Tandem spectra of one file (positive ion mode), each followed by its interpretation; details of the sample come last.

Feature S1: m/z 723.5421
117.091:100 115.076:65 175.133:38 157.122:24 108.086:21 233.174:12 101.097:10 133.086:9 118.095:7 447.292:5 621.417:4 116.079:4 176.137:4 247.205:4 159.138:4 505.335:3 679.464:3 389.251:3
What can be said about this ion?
Low-mass fragments fit 117.091 C6H13O2+, 115.076 C6H11O2+, 101.097 C6H13O+. No confident formula. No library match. tR 73.6 min.

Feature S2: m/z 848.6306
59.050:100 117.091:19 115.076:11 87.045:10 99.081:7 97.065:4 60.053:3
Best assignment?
Low-mass fragments fit 117.091 C6H13O2+, 115.076 C6H11O2+, 99.081 C6H11O+, 87.045 C4H7O2+, 59.050 C3H7O+. No confident formula. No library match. tR 73.5 min.

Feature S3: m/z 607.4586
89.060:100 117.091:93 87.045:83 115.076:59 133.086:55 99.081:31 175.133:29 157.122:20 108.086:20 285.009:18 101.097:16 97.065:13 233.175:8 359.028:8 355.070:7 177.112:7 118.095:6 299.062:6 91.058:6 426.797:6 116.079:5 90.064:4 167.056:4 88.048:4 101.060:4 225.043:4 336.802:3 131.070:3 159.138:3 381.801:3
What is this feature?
Low-mass fragments fit 117.091 C6H13O2+, 115.076 C6H11O2+, 101.097 C6H13O+, 99.081 C6H11O+, 97.065 C6H9O+, 89.060 C4H9O2+, 87.045 C4H7O2+. No confident formula. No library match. tR 73.5 min.

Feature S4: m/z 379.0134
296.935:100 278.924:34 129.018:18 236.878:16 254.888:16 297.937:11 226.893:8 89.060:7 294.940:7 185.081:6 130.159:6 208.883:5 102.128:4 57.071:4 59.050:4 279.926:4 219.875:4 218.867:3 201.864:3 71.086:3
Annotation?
Low-mass fragments fit 130.159 C8H20N+, 89.060 C4H9O2+. No confident formula. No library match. tR 73.5 min.

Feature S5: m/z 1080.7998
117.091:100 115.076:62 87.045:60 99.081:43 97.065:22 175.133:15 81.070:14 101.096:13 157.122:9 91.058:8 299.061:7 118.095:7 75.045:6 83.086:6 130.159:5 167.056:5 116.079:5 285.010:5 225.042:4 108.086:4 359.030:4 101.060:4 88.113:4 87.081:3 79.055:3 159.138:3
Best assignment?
Low-mass fragments fit 130.159 C8H20N+, 117.091 C6H13O2+, 115.076 C6H11O2+, 101.096 C6H13O+, 99.081 C6H11O+, 97.065 C6H9O+, 87.045 C4H7O2+, 83.086 C6H11+, 81.070 C6H9+, 75.045 C3H7O2+. No confident formula. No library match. tR 73.6 min.

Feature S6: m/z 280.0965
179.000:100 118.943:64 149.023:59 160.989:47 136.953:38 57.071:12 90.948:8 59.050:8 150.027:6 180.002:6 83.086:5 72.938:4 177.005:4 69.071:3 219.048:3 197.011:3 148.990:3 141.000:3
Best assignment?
Low-mass fragments fit 83.086 C6H11+, 59.050 C3H7O+, 57.071 C4H9+. No confident formula. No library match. tR 73.5 min.

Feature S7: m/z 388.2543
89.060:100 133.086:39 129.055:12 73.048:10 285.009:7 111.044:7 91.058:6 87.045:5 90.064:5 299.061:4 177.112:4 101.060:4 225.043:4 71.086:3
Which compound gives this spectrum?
Low-mass fragments fit 111.044 C6H7O2+, 89.060 C4H9O2+, 87.045 C4H7O2+. No confident formula. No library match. tR 73.5 min.

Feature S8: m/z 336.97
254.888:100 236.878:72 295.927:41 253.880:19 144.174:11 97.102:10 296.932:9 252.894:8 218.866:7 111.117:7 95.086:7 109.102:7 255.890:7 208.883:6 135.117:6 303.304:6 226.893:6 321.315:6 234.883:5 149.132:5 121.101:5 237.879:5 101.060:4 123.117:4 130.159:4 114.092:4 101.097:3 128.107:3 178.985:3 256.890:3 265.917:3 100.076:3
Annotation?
Low-mass fragments fit 135.117 C10H15+, 121.101 C9H13+, 111.117 C8H15+, 109.102 C8H13+, 97.102 C7H13+, 95.086 C7H11+. No confident formula. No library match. tR 73.5 min.

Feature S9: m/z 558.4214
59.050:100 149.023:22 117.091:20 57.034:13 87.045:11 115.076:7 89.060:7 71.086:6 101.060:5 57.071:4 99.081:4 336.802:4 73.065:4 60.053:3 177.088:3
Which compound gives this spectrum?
Low-mass fragments fit 117.091 C6H13O2+, 115.076 C6H11O2+, 89.060 C4H9O2+, 87.045 C4H7O2+, 71.086 C5H11+, 59.050 C3H7O+, 57.034 C3H5O+. No confident formula. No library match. tR 73.5 min.

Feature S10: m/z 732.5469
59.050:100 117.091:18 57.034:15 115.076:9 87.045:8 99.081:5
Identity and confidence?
Low-mass fragments fit 117.091 C6H13O2+, 115.076 C6H11O2+, 99.081 C6H11O+, 87.045 C4H7O2+, 59.050 C3H7O+, 57.034 C3H5O+. No confident formula. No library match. tR 73.5 min.

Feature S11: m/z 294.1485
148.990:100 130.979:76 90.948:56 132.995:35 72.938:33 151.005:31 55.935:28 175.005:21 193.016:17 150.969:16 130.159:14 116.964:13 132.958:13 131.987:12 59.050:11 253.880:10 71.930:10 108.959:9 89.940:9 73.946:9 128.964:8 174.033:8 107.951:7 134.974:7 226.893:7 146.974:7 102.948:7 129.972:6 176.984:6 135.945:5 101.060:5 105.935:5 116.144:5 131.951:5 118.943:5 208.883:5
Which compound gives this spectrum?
Low-mass fragments fit 130.159 C8H20N+, 116.144 C7H18N+, 101.060 C5H9O2+, 59.050 C3H7O+. No confident formula. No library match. tR 73.6 min.

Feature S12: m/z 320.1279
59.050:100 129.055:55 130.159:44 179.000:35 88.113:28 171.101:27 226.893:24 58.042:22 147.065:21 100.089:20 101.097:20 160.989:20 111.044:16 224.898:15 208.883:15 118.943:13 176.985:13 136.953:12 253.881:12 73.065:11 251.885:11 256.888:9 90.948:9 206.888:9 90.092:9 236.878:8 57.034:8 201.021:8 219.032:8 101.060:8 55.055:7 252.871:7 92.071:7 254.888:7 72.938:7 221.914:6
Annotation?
Low-mass fragments fit 130.159 C8H20N+, 129.055 C6H9O3+, 111.044 C6H7O2+, 101.097 C6H13O+, 101.060 C5H9O2+, 92.071 C3H10NO2+, 90.092 C4H12NO+, 88.113 C5H14N+, 73.065 C4H9O+, 59.050 C3H7O+, 57.034 C3H5O+. No confident formula. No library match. tR 73.6 min.

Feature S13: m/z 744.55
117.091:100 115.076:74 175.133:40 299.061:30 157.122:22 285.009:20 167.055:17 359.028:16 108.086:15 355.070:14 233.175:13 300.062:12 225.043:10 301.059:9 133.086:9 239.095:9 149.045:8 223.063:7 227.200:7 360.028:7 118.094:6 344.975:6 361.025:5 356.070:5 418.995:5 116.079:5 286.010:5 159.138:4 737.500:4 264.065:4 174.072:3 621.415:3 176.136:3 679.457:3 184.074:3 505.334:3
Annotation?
Low-mass fragments fit 117.091 C6H13O2+, 115.076 C6H11O2+. No confident formula. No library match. tR 73.6 min.

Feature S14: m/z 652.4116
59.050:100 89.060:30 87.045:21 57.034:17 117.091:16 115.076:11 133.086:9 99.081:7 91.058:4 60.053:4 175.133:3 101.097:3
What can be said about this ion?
Low-mass fragments fit 117.091 C6H13O2+, 115.076 C6H11O2+, 99.081 C6H11O+, 89.060 C4H9O2+, 87.045 C4H7O2+, 59.050 C3H7O+, 57.034 C3H5O+. No confident formula. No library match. tR 73.5 min.

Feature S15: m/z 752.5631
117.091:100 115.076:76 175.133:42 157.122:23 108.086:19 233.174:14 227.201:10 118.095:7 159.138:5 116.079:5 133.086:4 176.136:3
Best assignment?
Low-mass fragments fit 117.091 C6H13O2+, 115.076 C6H11O2+. No confident formula. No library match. tR 73.6 min.

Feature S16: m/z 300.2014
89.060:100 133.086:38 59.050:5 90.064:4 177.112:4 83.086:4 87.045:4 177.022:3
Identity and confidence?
Low-mass fragments fit 89.060 C4H9O2+, 59.050 C3H7O+. No confident formula. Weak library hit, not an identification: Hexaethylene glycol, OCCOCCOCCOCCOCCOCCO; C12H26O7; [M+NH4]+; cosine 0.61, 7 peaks. tR 73.6 min.

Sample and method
Organism or sample type: Theonella swinhoei
Instrument: Q Exactive
Preparation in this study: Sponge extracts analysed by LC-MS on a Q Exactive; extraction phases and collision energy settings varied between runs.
Data set: Theonella swinhoei (white chemotype)
